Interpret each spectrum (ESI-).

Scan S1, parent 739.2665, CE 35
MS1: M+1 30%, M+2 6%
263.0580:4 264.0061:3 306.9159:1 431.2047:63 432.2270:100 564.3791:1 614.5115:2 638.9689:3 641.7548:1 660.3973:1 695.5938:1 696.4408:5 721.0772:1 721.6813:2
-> Candidate ion formulas, none certain: C44H39N2O9-, score 0.33. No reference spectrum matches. RT 1979 s.

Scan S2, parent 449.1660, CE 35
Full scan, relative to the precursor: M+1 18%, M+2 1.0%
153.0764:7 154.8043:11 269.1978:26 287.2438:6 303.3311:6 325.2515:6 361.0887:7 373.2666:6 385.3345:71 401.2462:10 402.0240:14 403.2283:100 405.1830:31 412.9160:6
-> Tentative composition C19H29O12-. Much of the strong signal is not assigned to this ion. RT 2004 s.

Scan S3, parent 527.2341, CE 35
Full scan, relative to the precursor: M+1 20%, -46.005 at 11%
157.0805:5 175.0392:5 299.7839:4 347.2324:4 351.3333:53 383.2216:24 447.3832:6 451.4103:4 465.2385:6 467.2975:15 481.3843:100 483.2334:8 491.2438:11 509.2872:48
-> Tentative composition C22H39O14-. A better scan would help confirm this. Much of the strong signal is not assigned to this ion. RT 2012 s.

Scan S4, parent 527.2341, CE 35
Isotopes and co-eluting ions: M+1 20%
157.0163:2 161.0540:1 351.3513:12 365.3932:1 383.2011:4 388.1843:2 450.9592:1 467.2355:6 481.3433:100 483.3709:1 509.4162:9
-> Tentative composition C22H39O14-. A better scan would help confirm this. Much of the strong signal is not assigned to this ion. RT 2012 s.

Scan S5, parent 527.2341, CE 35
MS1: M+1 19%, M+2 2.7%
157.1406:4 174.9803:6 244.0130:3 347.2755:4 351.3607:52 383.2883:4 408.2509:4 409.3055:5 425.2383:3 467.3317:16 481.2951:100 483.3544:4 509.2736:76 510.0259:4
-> Tentative composition C22H39O14-. A better scan would help confirm this. Much of the strong signal is not assigned to this ion. RT 2015 s.

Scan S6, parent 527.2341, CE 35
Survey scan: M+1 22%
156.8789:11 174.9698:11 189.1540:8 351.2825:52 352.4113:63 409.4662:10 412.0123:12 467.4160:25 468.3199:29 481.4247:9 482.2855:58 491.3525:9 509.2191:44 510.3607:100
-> Tentative composition C22H39O14-. Much of the strong signal is not assigned to this ion. RT 2017 s.

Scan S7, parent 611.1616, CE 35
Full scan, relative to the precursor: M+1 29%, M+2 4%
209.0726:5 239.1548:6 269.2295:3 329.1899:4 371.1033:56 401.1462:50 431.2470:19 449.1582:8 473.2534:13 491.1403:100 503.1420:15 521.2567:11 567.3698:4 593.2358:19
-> Main product ions: 491.1403 C20H27O14-, 401.1462 C18H25O10-. Tentative composition C27H31O16-. Estimated probability 0.81. RT 2019 s.

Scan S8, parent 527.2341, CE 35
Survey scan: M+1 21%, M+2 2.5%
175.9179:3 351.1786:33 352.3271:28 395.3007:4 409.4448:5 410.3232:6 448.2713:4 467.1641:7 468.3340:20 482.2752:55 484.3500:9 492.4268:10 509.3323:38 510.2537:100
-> Tentative composition C22H39O14-. A better scan would help confirm this. Much of the strong signal is not assigned to this ion. RT 2019 s.

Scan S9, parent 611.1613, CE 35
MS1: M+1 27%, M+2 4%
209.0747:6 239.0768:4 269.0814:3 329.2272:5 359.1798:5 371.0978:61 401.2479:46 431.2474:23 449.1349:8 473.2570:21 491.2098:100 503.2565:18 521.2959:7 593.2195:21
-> Fragment formulas: 371.0978 C16H19O10-, 239.0768 C8H15O8-. Tentative composition C27H31O16-. Much of the strong signal is not assigned to this ion. RT 2021 s.

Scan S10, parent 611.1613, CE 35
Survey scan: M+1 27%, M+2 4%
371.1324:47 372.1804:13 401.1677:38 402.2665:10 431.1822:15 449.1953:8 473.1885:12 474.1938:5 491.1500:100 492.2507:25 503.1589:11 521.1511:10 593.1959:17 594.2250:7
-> Tentative composition C27H31O16-. A better scan would help confirm this. Much of the strong signal is not assigned to this ion. RT 2022 s.

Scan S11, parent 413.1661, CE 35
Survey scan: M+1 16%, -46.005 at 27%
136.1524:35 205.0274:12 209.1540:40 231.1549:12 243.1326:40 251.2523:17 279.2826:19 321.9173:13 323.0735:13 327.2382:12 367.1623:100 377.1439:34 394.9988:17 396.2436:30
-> Peaks explained: 377.1439 C16H25O10-, 367.1623 C15H27O10-, 209.1540 C13H21O2-. Ion formula C16H29O12-; adduct and structure open. Much of the strong signal is not assigned to this ion. RT 2022 s.

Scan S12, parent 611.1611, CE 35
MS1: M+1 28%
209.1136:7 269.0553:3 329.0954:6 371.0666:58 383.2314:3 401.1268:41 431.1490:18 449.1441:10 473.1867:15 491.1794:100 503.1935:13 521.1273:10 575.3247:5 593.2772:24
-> Tentative composition C27H31O16-. A better scan would help confirm this. RT 2023 s.

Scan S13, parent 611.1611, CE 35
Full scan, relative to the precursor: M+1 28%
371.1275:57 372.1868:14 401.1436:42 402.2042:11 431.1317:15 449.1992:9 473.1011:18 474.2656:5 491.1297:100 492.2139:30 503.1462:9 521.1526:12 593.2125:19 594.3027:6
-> Tentative composition C27H31O16-. A better scan would help confirm this. Much of the strong signal is not assigned to this ion. RT 2023 s.

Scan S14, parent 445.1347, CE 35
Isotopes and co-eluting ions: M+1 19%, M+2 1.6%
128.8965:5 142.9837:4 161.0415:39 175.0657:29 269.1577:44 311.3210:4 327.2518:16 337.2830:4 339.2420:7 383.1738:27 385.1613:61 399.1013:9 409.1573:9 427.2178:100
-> Tentative composition C19H25O12-. Much of the strong signal is not assigned to this ion. RT 2025 s.

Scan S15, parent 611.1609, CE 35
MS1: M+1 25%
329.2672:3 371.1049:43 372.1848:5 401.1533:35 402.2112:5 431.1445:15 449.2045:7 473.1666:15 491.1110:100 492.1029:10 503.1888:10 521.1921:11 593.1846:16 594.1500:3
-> Tentative composition C27H31O16-. A better scan would help confirm this. Much of the strong signal is not assigned to this ion. RT 2025 s.

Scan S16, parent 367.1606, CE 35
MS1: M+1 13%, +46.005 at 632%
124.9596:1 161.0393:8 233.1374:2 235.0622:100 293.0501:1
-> Tentative composition C15H27O10-. A better scan would help confirm this. Estimated probability 0.76. RT 2036 s.

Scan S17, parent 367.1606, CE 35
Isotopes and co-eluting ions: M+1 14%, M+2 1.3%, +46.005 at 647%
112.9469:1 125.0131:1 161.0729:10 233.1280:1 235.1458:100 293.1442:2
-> Tentative composition C15H27O10-. A better scan would help confirm this. Much of the strong signal is not assigned to this ion. RT 2038 s.

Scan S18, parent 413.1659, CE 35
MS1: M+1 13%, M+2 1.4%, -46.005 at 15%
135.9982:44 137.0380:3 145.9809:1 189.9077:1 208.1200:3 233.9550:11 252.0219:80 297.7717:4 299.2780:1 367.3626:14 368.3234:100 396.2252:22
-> Tentative composition C16H29O12-. A better scan would help confirm this. Much of the strong signal is not assigned to this ion. RT 2038 s.

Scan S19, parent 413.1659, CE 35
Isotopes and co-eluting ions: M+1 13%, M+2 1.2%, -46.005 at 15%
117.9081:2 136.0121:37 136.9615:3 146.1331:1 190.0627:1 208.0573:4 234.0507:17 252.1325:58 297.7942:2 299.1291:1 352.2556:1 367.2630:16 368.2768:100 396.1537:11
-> Tentative composition C16H29O12-. A better scan would help confirm this. Much of the strong signal is not assigned to this ion. RT 2040 s.

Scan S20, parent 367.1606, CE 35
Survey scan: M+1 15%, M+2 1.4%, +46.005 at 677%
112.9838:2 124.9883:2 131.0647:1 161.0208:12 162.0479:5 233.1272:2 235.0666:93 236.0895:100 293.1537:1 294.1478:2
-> Tentative composition C15H27O10-. Another ion of the same compound would help confirm this. RT 2051 s.

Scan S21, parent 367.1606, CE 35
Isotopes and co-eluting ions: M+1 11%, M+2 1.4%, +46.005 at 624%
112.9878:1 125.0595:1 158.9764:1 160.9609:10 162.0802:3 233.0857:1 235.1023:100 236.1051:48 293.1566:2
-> Tentative composition C15H27O10-. Another ion of the same compound would help confirm this. RT 2053 s.

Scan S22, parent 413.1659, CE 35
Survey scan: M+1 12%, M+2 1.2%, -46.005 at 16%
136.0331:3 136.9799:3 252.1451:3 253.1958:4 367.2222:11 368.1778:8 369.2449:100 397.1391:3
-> Tentative composition C16H29O12-. A better scan would help confirm this. Much of the strong signal is not assigned to this ion. RT 2054 s.

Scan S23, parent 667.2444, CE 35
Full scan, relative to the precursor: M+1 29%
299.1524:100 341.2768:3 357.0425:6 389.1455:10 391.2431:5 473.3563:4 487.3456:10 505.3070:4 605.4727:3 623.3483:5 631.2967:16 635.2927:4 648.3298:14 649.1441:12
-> Tentative composition C28H43O18-. RT 2069 s.

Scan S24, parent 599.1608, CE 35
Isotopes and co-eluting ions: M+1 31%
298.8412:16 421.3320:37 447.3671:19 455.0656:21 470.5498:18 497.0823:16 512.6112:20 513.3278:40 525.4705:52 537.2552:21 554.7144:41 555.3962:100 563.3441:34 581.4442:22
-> Tentative composition C26H31O16-. Much of the strong signal is not assigned to this ion. RT 2072 s.

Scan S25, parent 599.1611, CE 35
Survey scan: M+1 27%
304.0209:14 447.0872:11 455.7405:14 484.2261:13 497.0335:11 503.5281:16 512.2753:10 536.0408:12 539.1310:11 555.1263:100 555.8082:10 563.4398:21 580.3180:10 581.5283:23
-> Tentative composition C26H31O16-. A better scan would help confirm this. Much of the strong signal is not assigned to this ion. RT 2074 s.

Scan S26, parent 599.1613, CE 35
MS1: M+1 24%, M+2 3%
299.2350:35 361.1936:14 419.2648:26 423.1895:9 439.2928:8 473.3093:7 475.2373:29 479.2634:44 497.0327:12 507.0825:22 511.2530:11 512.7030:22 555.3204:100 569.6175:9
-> Tentative composition C26H31O16-. A better scan would help confirm this. Much of the strong signal is not assigned to this ion. RT 2075 s.

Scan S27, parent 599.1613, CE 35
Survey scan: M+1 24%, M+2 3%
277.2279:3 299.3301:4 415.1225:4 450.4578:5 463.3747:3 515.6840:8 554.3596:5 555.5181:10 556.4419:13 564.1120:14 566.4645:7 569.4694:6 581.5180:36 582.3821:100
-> Tentative composition C26H31O16-. Much of the strong signal is not assigned to this ion. RT 2076 s.

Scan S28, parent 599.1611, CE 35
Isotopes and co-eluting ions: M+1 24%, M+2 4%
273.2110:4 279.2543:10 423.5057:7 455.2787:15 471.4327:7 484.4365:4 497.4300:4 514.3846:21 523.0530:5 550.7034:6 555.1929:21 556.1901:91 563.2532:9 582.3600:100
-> Tentative composition C26H31O16-. A better scan would help confirm this. Much of the strong signal is not assigned to this ion. RT 2078 s.

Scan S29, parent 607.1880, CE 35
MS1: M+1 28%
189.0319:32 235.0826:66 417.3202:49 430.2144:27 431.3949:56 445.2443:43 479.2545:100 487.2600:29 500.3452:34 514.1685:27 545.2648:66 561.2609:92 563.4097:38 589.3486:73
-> Tentative composition C25H35O17-. Much of the strong signal is not assigned to this ion. RT 2081 s.

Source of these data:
Listed for the study as a whole: Petroselinum crispum, blank sample
Acquired on: LTQ-FT (Thermo Fisher Scientific)
This injection: cultivar: Paramount; tissue: shoot; treatment: cultivation shelf grown
Title: LC-MS analysis of parsley
Accession: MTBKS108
